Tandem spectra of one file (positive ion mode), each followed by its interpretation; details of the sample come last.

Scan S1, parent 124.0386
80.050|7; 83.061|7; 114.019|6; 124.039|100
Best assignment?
Ion formula probably C6H6NO2+. A better scan would help confirm this. Retention 626 s.

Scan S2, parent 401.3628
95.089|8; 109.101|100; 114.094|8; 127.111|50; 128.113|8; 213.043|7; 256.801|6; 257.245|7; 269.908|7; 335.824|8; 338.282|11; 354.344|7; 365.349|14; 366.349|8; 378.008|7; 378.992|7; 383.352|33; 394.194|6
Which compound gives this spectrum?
C24H49O4+; most likely C24H48O4 as [M+H]+. No structure assigned. Retention 627 s.

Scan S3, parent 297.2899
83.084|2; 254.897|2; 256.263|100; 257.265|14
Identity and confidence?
Ion formula probably C18H37N2O+. A better scan would help confirm this. Retention 634 s.

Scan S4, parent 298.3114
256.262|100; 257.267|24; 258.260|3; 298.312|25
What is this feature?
C19H40NO+; most likely C19H39NO as [M+H]+. No structure assigned. Class: Fatty Acyls. A better scan would help confirm this. Retention 634 s.
Ranked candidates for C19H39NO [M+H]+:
- Palmitoylisopropylamide, CCCCCCCCCCCCCCCC(=O)NC(C)C 0.30
- Hexadecanoic acid propylamide, CCCCCCCCCCCCCCCC(=O)NCCC 0.03
- none of these 0.67

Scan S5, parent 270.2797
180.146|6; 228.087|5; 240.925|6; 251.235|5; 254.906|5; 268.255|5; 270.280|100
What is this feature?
Ion formula probably C17H36NO+. Retention 642 s.

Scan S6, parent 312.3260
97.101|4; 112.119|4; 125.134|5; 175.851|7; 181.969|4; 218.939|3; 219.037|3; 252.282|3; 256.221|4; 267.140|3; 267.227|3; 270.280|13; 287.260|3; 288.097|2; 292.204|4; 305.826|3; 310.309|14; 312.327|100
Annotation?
Ion formula probably C20H42NO+. Retention 646 s.

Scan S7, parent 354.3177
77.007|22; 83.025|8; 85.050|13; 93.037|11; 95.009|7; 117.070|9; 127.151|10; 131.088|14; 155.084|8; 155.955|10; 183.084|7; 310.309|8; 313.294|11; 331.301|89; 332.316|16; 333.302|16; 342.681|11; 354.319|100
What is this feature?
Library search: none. No formula scored well. By mass alone: 117.070 C9H9+, 83.025 C3H3N2O+. Retention 655 s.

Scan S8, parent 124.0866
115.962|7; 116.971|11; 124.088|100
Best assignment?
Ion formula probably C6H10N3+. A better scan would help confirm this. Retention 656 s.

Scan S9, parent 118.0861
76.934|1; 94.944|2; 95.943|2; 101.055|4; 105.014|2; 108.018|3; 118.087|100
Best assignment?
Ion formula probably C5H12NO2+. A better scan would help confirm this. Retention 657 s.

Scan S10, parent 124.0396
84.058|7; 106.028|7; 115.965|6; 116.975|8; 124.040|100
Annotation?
C6H6NO2+; most likely C6H5NO2 as [M+H]+. No structure assigned. Retention 658 s.

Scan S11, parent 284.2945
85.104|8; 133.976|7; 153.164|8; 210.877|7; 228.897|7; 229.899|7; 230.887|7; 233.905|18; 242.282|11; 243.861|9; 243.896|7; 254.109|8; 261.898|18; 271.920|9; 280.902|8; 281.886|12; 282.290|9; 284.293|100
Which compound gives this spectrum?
Ion formula probably C18H38NO+. Retention 677 s.

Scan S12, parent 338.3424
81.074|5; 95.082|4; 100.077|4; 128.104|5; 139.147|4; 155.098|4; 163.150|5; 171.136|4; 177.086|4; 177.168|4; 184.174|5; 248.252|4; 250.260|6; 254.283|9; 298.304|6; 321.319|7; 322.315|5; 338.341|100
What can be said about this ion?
Ion formula probably C22H44NO+. Retention 678 s.

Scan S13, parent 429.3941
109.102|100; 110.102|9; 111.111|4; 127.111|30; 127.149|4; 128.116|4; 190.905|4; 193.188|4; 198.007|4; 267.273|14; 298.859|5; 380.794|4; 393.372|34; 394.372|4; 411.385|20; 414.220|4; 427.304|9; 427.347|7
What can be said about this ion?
Ion formula probably C26H53O4+. A better scan would help confirm this. Retention 682 s.

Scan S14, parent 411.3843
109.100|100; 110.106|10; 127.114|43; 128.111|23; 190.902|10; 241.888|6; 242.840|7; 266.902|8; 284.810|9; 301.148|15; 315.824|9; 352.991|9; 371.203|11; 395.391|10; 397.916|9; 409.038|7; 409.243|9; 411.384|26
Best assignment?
Ion formula probably C26H51O3+. Retention 682 s.

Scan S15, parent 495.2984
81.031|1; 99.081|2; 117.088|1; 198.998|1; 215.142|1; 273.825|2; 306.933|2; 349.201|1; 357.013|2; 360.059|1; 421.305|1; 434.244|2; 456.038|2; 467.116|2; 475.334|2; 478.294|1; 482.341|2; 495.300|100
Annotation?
The ion is C29H45NaO3P+. This ion alone may not settle the call. Retention 685 s.

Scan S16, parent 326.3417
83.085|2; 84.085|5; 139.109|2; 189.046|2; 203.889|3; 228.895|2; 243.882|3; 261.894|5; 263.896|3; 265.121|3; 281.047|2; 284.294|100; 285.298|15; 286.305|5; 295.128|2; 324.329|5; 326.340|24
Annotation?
Ion formula probably C21H44NO+. Retention 687 s.

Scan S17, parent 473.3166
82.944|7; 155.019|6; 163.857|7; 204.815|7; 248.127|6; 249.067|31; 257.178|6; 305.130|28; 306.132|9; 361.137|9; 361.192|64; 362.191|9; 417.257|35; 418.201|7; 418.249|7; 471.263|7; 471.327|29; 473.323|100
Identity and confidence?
C29H46O3P+; most likely C29H45O3P as [M+H]+. No structure assigned. Class: Benzene and substituted derivatives. A better scan would help confirm this. Retention 688 s.
Ranked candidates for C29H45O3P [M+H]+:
- CC(C)(C)c1ccc(OP(C)(=O)Oc2ccc(C(C)(C)C)cc2C(C)(C)C)c(C(C)(C)C)c1 0.18
- bis(2,4-ditert-butylphenyl) methyl phosphite, COP(Oc1ccc(C(C)(C)C)cc1C(C)(C)C)Oc1ccc(C(C)(C)C)cc1C(C)(C)C 0.10
- Cc1cc(C(C)(C)C)c(OP(O)Oc2ccc(C(C)(C)C)cc2C(C)(C)C)c(C(C)(C)C)c1 0.08
- none of these 0.64

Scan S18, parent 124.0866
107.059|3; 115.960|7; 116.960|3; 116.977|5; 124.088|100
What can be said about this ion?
Ion formula probably C6H10N3+. Retention 689 s.

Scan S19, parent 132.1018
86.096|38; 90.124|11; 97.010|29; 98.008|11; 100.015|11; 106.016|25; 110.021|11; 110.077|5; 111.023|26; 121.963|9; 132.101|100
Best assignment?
C6H14NO2+; most likely C6H13NO2 as [M+H]+. No structure assigned. Retention 702 s.

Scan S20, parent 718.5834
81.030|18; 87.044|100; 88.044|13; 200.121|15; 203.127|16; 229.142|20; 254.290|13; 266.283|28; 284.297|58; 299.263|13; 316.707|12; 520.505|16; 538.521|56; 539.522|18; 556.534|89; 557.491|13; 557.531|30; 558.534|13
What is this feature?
C40H80NO9+; most likely C40H79NO9 as [M+H]+. No structure assigned. Retention 714 s.

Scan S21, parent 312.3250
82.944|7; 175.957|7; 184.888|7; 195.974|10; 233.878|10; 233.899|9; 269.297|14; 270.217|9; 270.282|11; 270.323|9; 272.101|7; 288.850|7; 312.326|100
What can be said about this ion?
Ion formula probably C20H42NO+. A better scan would help confirm this. Retention 725 s.

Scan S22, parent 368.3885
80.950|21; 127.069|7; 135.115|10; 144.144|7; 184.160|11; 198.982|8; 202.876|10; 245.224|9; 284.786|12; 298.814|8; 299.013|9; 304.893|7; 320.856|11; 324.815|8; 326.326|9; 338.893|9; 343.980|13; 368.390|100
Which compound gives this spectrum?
Ion formula probably C24H50NO+. A better scan would help confirm this. Retention 734 s.

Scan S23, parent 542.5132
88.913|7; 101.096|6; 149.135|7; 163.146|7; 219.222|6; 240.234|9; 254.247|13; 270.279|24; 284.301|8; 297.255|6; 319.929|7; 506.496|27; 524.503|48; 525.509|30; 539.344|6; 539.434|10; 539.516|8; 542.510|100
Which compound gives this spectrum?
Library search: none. Formula candidates: C33H68NO4+ (48% of fragment height). If right, neutral C33H67NO4, [M+H]+. Mass differences fit H2O to 524.503. Retention 755 s.

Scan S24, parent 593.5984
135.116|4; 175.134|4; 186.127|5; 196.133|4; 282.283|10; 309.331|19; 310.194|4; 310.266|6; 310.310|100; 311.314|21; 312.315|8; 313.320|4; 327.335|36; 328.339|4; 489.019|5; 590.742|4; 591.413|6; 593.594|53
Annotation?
[M+H]+ of C38H76N2O2; probably CCCCCCCCCCCCCCCCCC(=O)NCCNC(=O)CCCCCCCCCCCCCCCCC or a near isomer. Retention 765 s.
Ranked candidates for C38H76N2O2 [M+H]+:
- CCCCCCCCCCCCCCCCCC(=O)NCCNC(=O)CCCCCCCCCCCCCCCCC 0.70
- none of these 0.30

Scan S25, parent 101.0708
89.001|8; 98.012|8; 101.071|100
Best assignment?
Ion formula probably C4H9N2O+. A better scan would help confirm this. Retention 767 s.

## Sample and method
Organism or sample type: Mus musculus
Acquired on: maXis
Preparation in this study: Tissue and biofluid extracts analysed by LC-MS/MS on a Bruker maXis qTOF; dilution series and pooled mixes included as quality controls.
Material: cecum
Data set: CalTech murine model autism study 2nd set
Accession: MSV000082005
